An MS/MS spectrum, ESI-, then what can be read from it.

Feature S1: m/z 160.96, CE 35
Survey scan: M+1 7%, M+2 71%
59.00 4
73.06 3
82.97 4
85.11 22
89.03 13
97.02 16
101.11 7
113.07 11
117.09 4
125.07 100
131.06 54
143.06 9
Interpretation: Best ion formula, uncertain: C6H3Cl2O-. Possibly formed in the source. Observed at 6.7 min.

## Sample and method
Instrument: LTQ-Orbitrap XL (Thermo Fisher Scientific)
Sample metadata: blank injection
Data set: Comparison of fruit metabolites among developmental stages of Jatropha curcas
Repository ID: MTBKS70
